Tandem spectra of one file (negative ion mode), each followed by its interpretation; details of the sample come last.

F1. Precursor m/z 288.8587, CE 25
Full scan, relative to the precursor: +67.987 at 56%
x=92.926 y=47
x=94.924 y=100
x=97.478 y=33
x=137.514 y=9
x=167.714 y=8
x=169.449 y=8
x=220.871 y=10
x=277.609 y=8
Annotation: Likely inorganic or metal-containing ion. Retention time: 20.0 min.

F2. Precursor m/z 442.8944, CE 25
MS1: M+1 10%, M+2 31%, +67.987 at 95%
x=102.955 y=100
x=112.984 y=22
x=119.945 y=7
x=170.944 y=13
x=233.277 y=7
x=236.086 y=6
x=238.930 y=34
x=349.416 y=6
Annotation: Likely inorganic or metal-containing ion. Retention time: 20.0 min.

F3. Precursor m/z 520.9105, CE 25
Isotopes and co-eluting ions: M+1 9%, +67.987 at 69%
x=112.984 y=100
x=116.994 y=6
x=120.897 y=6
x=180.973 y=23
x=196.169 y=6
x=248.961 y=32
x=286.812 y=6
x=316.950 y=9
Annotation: Likely inorganic or metal-containing ion. Retention time: 20.0 min.

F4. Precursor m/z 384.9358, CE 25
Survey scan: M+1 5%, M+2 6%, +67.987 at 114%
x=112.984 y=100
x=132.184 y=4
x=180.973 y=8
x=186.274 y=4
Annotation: Probably not a sample metabolite as such: salt cluster ion, C6O6F9Na2-. Retention time: 20.0 min.

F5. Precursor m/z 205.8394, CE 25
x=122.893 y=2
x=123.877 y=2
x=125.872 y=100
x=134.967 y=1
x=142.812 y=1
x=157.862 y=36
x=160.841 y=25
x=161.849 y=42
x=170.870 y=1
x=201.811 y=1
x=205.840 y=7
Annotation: Likely inorganic or metal-containing ion. Retention time: 20.1 min.

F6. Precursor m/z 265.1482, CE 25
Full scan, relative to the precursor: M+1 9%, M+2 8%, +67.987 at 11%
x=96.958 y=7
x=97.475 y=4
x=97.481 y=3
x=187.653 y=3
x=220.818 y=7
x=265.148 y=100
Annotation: Likely inorganic or metal-containing ion. A better scan would help confirm this. Retention time: 20.1 min.

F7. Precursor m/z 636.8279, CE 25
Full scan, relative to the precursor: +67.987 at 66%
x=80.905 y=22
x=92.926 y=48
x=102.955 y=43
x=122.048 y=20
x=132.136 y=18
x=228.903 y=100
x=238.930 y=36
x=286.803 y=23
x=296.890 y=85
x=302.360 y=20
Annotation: Likely inorganic or metal-containing ion. Retention time: 20.1 min.

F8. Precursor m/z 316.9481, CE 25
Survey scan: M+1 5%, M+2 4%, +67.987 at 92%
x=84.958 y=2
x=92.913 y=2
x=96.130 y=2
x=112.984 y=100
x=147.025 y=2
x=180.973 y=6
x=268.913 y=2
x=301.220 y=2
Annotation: Likely inorganic or metal-containing ion. Retention time: 20.1 min.

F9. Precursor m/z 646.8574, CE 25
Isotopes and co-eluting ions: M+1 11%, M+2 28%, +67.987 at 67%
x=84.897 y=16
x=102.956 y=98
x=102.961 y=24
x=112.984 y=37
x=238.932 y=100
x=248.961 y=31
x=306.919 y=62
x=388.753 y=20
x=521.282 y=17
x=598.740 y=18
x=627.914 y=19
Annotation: Likely inorganic or metal-containing ion. Retention time: 20.1 min.

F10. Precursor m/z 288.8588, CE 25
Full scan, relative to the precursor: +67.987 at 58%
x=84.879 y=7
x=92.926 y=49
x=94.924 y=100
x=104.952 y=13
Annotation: Likely inorganic or metal-containing ion. Retention time: 20.1 min.

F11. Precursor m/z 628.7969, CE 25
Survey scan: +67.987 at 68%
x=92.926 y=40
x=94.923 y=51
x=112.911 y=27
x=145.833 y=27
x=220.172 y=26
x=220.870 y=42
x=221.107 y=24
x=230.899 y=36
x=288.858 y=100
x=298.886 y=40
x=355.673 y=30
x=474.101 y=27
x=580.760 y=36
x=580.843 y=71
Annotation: Likely inorganic or metal-containing ion. Retention time: 20.1 min.

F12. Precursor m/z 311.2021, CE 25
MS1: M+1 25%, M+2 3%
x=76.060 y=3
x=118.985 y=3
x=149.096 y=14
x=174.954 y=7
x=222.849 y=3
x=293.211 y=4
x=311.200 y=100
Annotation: Likely formula C21H28O2 ([M-H]-, ion C21H27O2-). Retention time: 20.1 min.

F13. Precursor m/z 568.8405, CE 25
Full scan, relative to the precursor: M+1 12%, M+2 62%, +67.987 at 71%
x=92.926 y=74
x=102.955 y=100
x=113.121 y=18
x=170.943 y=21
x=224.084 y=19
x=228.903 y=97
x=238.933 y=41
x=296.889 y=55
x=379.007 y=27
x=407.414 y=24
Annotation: Likely inorganic or metal-containing ion. Retention time: 20.1 min.

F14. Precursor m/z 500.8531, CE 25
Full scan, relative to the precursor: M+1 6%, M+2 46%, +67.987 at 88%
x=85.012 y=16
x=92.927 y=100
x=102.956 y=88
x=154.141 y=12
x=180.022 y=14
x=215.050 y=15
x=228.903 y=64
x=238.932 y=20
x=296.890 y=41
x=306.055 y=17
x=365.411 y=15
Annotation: Likely inorganic or metal-containing ion. Retention time: 20.2 min.

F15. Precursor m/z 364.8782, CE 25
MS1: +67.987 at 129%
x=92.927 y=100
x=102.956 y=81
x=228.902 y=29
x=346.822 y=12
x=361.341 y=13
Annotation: Likely inorganic or metal-containing ion. A better scan would help confirm this. Retention time: 20.2 min.

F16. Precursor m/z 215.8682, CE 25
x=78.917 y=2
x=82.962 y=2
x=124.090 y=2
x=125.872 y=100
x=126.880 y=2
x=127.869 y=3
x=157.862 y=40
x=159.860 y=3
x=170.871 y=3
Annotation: Likely inorganic or metal-containing ion. Retention time: 20.2 min.

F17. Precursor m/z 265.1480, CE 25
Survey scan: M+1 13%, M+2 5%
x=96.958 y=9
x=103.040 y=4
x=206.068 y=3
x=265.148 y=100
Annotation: Ion formula probably C12H25O4S-. Retention time: 20.2 min.

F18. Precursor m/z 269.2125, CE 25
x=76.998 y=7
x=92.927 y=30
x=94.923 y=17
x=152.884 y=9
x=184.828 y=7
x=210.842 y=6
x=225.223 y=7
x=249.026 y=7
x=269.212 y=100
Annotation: Ion formula probably C16H29O3-. A better scan would help confirm this. The spectrum may be mixed. Retention time: 20.2 min.

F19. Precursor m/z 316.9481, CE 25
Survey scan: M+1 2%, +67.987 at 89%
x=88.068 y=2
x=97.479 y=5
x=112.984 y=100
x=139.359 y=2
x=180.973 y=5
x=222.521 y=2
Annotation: Probably not a sample metabolite as such: salt cluster ion, C5HO6F6Na2-. A better scan would help confirm this. Retention time: 20.2 min.

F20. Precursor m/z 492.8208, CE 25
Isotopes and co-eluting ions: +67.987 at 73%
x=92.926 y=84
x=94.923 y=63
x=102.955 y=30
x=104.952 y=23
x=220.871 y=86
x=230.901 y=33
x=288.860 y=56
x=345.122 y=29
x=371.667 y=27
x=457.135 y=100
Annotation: Likely inorganic or metal-containing ion. Retention time: 20.2 min.

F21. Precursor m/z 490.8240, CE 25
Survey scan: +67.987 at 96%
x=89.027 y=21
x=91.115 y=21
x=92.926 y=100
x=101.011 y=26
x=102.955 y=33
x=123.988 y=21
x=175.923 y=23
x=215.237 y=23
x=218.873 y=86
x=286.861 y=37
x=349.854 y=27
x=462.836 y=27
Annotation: Likely inorganic or metal-containing ion. Retention time: 20.2 min.

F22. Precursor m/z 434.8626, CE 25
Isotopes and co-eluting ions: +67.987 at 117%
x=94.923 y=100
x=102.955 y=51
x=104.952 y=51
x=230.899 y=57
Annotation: Likely inorganic or metal-containing ion. Retention time: 20.3 min.

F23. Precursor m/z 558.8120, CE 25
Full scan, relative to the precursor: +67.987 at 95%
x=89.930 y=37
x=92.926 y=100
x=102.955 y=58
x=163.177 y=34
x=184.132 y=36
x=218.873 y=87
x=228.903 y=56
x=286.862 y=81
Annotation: Likely inorganic or metal-containing ion. Retention time: 20.3 min.

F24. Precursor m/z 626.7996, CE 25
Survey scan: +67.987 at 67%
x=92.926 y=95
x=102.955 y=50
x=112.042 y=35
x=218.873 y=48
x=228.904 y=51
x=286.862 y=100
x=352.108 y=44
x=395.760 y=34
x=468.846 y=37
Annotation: Likely inorganic or metal-containing ion. Retention time: 20.3 min.

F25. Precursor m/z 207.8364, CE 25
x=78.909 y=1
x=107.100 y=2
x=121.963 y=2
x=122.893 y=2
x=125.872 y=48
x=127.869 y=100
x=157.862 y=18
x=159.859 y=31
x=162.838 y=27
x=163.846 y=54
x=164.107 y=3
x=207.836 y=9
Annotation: Likely inorganic or metal-containing ion. Retention time: 20.3 min.

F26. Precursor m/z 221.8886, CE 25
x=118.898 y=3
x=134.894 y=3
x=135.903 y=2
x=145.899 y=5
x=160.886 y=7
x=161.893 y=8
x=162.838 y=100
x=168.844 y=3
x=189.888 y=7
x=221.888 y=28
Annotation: Likely inorganic or metal-containing ion. Retention time: 20.3 min.

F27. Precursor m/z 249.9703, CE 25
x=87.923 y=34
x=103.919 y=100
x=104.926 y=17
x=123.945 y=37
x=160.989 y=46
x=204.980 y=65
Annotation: Likely inorganic or metal-containing ion. The spectrum may be mixed. Retention time: 20.3 min.

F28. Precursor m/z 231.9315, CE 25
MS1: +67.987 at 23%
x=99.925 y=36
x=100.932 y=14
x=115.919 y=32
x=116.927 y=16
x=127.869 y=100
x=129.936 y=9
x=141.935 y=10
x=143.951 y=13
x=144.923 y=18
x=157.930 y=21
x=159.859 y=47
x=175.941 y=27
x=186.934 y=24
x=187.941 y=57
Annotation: Likely inorganic or metal-containing ion. Retention time: 20.3 min.

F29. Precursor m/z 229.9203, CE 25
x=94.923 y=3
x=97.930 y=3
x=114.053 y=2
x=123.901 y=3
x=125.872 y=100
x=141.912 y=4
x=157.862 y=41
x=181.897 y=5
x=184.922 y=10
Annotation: Likely inorganic or metal-containing ion. Retention time: 20.3 min.

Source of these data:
MS platform: Thermo Q Exactive Orbitrap
Run type: pooled QC
Method: negative ion mode
This injection: chromatography: Reversed phase; ACQUITY UPLC CSH C18 (150 x 2.1mm,1.7um); material: Renal cancer cells (RCC4)
Data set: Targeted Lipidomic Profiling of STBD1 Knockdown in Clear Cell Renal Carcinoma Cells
